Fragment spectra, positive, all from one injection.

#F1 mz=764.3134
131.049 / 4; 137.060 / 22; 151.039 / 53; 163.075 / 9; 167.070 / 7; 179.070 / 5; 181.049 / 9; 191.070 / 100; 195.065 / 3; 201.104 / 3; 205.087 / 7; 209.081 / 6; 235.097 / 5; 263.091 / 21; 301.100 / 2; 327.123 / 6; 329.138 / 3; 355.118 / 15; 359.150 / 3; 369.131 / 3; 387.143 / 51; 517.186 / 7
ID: Tentatively COc1cc(C2OC(c3cc(OC)c(OC(CO)C(O)c4ccc(OC5OC(CO)C(O)C(O)C5O)c(OC)c4)c(OC)c3)C3COCC23)ccc1O or a related isomer (C37H46O16, [M+NH4]+). Likely class: Lignan glycosides. RT 309 s.
Peaks: 137.060 = C8H9O2+; 151.039 = C8H7O3+; 163.075 = C10H11O2+; 167.070 = C9H11O3+; 179.070 = C10H11O3+; 181.049 = C9H9O4+; 191.070 = C11H11O3+; 205.087 = C12H13O3+; 209.081 = C11H13O4+; 235.097 = C13H15O4+; 263.091 = C14H15O5+; 327.123 = C19H19O5+; 355.118 = C20H19O6+; 387.143 = C21H23O7+

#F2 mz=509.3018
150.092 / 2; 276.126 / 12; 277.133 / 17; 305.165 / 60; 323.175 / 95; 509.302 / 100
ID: Formula candidates: C30H41N2O5+ (81% of fragment height). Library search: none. RT 310 s.

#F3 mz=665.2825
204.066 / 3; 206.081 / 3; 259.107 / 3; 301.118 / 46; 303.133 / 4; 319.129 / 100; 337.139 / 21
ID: Ion formula probably C33H45O14+. This ion alone may not settle the call. Much of the strong signal is not assigned to this ion. RT 310 s.

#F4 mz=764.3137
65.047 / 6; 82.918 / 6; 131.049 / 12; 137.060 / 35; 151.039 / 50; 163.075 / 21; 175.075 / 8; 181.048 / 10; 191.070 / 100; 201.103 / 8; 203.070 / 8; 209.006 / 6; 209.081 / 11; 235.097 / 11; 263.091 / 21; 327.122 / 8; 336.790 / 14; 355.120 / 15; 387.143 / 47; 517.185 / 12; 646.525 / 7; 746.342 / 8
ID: Tentatively COc1cc(C2OC(c3cc(OC)c(OC(CO)C(O)c4ccc(OC5OC(CO)C(O)C(O)C5O)c(OC)c4)c(OC)c3)C3COCC23)ccc1O or a related isomer (C37H46O16, [M+NH4]+). Likely class: Lignan glycosides. RT 310 s.
Peaks: 131.049 = C9H7O+; 137.060 = C8H9O2+; 151.039 = C8H7O3+; 163.075 = C10H11O2+; 175.075 = C11H11O2+; 191.070 = C11H11O3+; 203.070 = C12H11O3+; 209.081 = C11H13O4+; 235.097 = C13H15O4+; 263.091 = C14H15O5+; 327.122 = C19H19O5+; 355.120 = C23H17NO3+•; 387.143 = C21H23O7+

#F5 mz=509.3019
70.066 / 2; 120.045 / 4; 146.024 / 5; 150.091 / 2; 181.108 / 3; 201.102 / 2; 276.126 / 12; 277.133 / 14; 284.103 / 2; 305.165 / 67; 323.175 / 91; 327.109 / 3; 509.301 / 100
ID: Formula candidates: C30H41N2O5+ (90% of fragment height). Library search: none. RT 311 s.

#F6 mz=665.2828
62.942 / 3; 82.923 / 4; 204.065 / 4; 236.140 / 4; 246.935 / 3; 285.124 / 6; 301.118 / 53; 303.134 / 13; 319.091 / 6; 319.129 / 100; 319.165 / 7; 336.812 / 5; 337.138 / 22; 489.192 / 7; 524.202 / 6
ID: Ion formula probably C33H45O14+. This ion alone may not settle the call. Much of the strong signal is not assigned to this ion. RT 311 s.

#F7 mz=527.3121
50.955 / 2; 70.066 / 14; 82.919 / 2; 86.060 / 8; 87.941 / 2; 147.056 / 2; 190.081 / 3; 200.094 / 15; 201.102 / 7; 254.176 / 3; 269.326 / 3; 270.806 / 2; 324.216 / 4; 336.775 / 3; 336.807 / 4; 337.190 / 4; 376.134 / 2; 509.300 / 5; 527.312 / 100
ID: Losses from the precursor: H2O to 509.300. Formula candidates: C30H43N2O6+ (61% of fragment height). Assuming C30H43N2O6+: fragment formulas: 509.300 C30H41N2O5+, 337.190 C21H25N2O2+, 324.216 C18H30NO4+, 254.176 C14H24NO3+, 201.102 C12H13N2O+, 147.056 C8H7N2O+, 86.060 C4H8NO+, 70.066 C4H8N+. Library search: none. RT 314 s.

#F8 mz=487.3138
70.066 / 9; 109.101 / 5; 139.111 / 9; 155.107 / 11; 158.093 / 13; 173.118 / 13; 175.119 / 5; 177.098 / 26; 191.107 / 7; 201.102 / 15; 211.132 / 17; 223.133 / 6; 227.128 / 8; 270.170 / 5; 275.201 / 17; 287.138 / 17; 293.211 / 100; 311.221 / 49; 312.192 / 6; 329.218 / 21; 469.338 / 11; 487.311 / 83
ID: Fragments with one fitting formula: 173.118 C9H17O3+, 158.093 C6H12N3O2+, 155.107 C9H15O2+, 70.066 C4H8N+. Formula: undetermined. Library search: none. RT 315 s.

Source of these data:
Organism: Indigofera tinctoria
MS platform: Orbitrap Fusion
Run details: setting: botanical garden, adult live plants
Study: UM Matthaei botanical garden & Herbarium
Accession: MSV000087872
